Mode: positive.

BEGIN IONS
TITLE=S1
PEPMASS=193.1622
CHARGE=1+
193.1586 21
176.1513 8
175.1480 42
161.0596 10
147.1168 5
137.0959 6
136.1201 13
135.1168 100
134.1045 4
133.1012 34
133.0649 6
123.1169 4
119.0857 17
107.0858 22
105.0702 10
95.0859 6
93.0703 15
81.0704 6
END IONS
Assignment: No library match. No formula scored well. Retention 212 s.

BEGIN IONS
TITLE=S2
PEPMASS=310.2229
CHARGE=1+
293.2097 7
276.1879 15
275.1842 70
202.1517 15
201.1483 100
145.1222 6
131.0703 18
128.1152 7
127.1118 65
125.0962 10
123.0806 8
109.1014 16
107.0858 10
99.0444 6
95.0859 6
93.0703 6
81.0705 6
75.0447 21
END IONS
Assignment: [M+NH4]+ of C14H28O6; a weak lead is [3-(2,3-dihydroxypropoxy)-2-hydroxypropyl] octanoate, CCCCCCCC(=O)OCC(O)COCC(O)CO or something close to it. Likely class: Glycerolipids. (p = 0.52). Retention 228 s.
Candidates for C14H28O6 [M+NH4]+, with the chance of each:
[3-(2,3-dihydroxypropoxy)-2-hydroxypropyl] octanoate, CCCCCCCC(=O)OCC(O)COCC(O)CO (0.42)
[1-(2,3-dihydroxypropoxy)-3-hydroxypropan-2-yl] octanoate, CCCCCCCC(=O)OC(CO)COCC(O)CO (0.04)
[2-(2,3-dihydroxypropoxy)-3-hydroxypropyl] octanoate, CCCCCCCC(=O)OCC(CO)OCC(O)CO (0.03)
other (0.51)
Annotated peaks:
275.1842: C14H27O5+ (H2O + NH3 lost)
201.1483: C11H21O3+
145.1222: C8H17O2+
131.0703: C6H11O3+
127.1118: C8H15O+
109.1014: C8H13+
107.0858: C8H11+
99.0444: C5H7O2+
95.0859: C7H11+
93.0703: C7H9+
81.0705: C6H9+
75.0447: C3H7O2+

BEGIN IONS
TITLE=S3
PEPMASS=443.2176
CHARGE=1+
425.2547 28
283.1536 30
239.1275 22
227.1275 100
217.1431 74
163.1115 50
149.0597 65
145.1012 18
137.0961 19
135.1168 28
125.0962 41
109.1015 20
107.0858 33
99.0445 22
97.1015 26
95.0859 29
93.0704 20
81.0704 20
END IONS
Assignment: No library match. Formula candidates: C24H31N2O6+, score 0.49; C22H36O7P+, score 0.12. Low-mass fragments fit 145.1012 C11H13+, 135.1168 C10H15+, 109.1015 C8H13+, 107.0858 C8H11+, 99.0445 C5H7O2+, 97.1015 C7H13+, 95.0859 C7H11+, 93.0704 C7H9+, 81.0704 C6H9+. Retention 253 s.

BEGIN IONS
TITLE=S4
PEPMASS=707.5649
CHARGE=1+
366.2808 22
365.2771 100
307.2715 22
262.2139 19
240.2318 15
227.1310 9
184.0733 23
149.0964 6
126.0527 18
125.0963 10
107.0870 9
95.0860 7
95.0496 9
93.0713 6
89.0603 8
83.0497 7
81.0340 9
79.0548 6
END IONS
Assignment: Ion formula probably C38H76N4NaO6+. (p = 0.88). Retention 260 s.
Annotated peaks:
240.2318: C15H30NO+
149.0964: C10H13O+
126.0527: C4H9NNaO2+
95.0860: C7H11+
95.0496: C6H7O+
83.0497: C5H7O+
81.0340: C5H5O+
79.0548: C6H7+

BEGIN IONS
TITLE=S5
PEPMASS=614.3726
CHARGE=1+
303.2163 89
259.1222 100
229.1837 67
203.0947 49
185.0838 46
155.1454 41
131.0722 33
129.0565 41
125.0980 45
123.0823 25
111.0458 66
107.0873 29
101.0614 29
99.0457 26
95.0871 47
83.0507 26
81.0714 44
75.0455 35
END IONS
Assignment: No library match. No formula scored well. Retention 269 s.

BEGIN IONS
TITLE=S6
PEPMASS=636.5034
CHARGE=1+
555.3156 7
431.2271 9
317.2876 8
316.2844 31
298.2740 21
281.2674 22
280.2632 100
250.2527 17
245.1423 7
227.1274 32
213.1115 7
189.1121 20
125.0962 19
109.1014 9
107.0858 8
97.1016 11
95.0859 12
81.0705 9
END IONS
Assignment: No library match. Formula candidates: C34H70NO9+, score 0.64. Top candidate: [M+NH4]+ of C34H66O9. Under C34H70NO9+: peaks explained: 316.2844 C18H38NO3+, 298.2740 C18H36NO2+, 280.2632 C18H34NO+, 250.2527 C17H32N+, 227.1274 C12H19O4+, 213.1115 C11H17O4+, 189.1121 C9H17O4+, 109.1014 C8H13+, 107.0858 C8H11+, 97.1016 C7H13+, 95.0859 C7H11+, 81.0705 C6H9+. Retention 274 s.

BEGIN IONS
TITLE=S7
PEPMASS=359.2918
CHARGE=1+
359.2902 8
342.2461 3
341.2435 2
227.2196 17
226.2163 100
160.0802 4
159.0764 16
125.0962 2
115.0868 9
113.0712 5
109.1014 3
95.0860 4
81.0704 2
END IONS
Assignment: Ion C19H39N2O4+, likely [M+H]+ of C19H38N2O4; structure open. (p = 0.78). Retention 276 s.
Annotated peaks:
359.2902: precursor
226.2163: C14H28NO+
159.0764: C6H11N2O3+
115.0868: C5H11N2O+
113.0712: C5H9N2O+
95.0860: C7H11+

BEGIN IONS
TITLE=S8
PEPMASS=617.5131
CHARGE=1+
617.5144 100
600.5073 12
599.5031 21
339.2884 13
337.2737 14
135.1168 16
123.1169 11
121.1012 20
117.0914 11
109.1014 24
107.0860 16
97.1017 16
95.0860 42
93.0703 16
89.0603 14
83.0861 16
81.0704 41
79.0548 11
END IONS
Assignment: Ion formula probably C39H69O5+. (p = 0.70). Retention 366 s.
Annotated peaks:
617.5144: precursor
599.5031: C39H67O4+ (H2O lost)
339.2884: C21H39O3+
337.2737: C21H37O3+
135.1168: C10H15+
123.1169: C9H15+
121.1012: C9H13+
117.0914: C6H13O2+
109.1014: C8H13+
107.0860: C8H11+
97.1017: C7H13+
95.0860: C7H11+
93.0703: C7H9+
83.0861: C6H11+
81.0704: C6H9+
79.0548: C6H7+

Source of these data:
Listed for the study as a whole: Homo sapiens, environmental samples
Mass spectrometer: Orbitrap (Q-Exactive)
Study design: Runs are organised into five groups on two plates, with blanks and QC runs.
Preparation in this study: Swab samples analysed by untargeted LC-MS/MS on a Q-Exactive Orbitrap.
Material: swab
